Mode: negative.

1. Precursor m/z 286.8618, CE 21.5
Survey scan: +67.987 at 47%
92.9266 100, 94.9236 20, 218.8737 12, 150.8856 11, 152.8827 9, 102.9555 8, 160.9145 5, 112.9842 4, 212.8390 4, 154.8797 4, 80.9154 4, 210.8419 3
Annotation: Likely inorganic or metal-containing ion. Confidence 0.80. RT 0.9 min.

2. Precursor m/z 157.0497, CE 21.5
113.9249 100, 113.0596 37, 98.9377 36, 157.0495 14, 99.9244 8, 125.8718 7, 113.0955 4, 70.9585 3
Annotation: Likely inorganic or metal-containing ion. Confidence 0.80. The spectrum may be mixed. RT 0.3 min.

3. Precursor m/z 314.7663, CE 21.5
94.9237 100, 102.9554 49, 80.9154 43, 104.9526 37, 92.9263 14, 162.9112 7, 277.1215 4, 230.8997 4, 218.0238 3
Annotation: Likely inorganic or metal-containing ion. Confidence 0.65. RT 0.8 min.

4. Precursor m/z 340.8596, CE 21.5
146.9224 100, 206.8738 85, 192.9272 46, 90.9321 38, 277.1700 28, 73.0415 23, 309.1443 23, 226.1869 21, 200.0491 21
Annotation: Likely inorganic or metal-containing ion. Confidence 0.80. RT 0.8 min.

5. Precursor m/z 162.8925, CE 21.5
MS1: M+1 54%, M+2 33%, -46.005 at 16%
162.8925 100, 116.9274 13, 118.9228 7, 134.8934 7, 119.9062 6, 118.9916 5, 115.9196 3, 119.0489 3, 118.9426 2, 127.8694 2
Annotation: Likely inorganic or metal-containing ion. Confidence 0.80. RT 0.1 min.

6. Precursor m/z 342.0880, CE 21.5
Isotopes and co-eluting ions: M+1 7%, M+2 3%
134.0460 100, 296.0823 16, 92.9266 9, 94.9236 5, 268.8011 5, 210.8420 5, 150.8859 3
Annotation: The ion is C12H16N5O5S-. This scan alone may not settle the call. Confidence 0.98. RT 0.9 min.
Assigned peaks: 296.0823 C11H14N5O3S-; 134.0460 C4H8NO4-

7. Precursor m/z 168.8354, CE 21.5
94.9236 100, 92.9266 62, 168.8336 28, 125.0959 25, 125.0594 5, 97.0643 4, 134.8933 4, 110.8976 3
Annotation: Likely inorganic or metal-containing ion. Confidence 0.80. RT 0.8 min.

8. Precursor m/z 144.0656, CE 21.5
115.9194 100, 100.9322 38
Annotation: Likely inorganic or metal-containing ion. Confidence 0.80. RT 0.2 min.

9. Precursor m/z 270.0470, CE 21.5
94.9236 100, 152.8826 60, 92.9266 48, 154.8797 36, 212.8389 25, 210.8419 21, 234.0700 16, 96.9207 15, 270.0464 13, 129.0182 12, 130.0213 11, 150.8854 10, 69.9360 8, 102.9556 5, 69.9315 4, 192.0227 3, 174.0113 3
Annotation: Likely inorganic or metal-containing ion. Confidence 0.80. RT 0.9 min.

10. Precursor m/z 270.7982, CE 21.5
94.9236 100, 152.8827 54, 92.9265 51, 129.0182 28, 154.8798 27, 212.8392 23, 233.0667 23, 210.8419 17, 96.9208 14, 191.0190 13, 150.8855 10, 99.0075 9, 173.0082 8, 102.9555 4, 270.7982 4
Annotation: Likely inorganic or metal-containing ion. Confidence 0.80. The spectrum may be mixed. RT 0.9 min.

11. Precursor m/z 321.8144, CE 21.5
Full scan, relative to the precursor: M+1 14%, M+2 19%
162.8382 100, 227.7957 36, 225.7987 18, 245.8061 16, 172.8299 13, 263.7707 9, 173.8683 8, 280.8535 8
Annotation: Likely inorganic or metal-containing ion. Confidence 0.80. RT 0.5 min.

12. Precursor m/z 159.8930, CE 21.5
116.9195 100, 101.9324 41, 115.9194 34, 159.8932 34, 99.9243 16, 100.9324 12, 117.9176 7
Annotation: Likely inorganic or metal-containing ion. Confidence 0.80. The spectrum may be mixed. RT 0.8 min.

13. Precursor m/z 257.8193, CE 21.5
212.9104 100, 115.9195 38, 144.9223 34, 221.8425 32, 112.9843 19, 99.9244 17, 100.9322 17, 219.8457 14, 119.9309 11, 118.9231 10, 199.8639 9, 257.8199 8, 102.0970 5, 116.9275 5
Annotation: Likely inorganic or metal-containing ion. Confidence 0.80. The spectrum may be mixed. RT 0.4 min.

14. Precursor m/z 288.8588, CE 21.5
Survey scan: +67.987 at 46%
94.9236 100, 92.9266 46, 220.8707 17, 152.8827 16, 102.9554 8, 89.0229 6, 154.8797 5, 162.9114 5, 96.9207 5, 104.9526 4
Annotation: Likely inorganic or metal-containing ion. Confidence 0.80. RT 0.9 min.

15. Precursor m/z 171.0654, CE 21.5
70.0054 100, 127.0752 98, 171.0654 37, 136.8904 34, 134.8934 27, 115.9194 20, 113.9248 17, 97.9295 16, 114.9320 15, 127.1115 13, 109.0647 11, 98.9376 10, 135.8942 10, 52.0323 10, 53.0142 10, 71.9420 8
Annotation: Neutral losses: CO2 to 127.0752. The spectrum may be mixed. RT 0.4 min.

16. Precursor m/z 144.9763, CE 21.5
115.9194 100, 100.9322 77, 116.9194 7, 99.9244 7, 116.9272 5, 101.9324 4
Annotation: Likely inorganic or metal-containing ion. Confidence 0.80. The spectrum may be mixed. RT 0.1 min.

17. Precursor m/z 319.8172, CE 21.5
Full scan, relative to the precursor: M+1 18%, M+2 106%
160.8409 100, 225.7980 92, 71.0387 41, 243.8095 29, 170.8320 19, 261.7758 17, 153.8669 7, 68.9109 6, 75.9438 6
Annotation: Likely inorganic or metal-containing ion. Confidence 0.80. RT 0.5 min.

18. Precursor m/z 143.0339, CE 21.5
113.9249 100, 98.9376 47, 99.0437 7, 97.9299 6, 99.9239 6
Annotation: Likely inorganic or metal-containing ion. Confidence 0.80. The spectrum may be mixed. RT 0.7 min.

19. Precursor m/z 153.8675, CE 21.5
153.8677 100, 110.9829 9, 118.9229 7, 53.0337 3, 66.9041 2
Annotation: Likely inorganic or metal-containing ion. Confidence 0.65. RT 0.5 min.

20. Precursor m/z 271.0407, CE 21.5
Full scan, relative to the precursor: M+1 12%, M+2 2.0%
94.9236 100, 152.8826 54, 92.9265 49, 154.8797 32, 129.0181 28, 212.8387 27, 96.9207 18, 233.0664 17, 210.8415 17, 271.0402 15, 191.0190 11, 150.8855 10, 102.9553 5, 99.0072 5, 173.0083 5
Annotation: Likely inorganic or metal-containing ion. Confidence 0.80. RT 0.9 min.

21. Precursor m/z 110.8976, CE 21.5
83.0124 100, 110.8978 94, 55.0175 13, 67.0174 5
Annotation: Likely inorganic or metal-containing ion. This scan alone may not settle the call. Confidence 0.78. RT 0.9 min.

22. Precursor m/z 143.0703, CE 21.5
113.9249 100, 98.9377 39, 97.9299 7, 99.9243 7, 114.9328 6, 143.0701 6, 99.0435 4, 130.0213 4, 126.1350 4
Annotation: Likely inorganic or metal-containing ion. Confidence 0.80. The spectrum may be mixed. RT 0.1 min.

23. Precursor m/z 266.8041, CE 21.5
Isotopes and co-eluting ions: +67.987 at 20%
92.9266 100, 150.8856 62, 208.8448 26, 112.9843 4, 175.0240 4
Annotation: Reads as salt cluster ion (Cl5Na4-). Confidence 0.96. RT 0.9 min.

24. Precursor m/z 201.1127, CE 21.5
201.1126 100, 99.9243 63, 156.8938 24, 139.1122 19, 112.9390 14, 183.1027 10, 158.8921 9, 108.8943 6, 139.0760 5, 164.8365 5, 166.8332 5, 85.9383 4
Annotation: Likely inorganic or metal-containing ion. This scan alone may not settle the call. Confidence 0.78. The spectrum may be mixed. RT 0.4 min.

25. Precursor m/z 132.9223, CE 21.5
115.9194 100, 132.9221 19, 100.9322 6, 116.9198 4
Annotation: Likely inorganic or metal-containing ion. This scan alone may not settle the call. Confidence 0.78. RT 0.9 min.

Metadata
Source: Solanum lycopersicum
Acquired on: Thermo Q Exactive Plus Orbitrap
Material: roots
Extract: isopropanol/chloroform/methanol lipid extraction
Strain: Moneymaker
Treatment: hypoxia (48 h waterlogging)
Method: C30 reversed phase, negative mode
Run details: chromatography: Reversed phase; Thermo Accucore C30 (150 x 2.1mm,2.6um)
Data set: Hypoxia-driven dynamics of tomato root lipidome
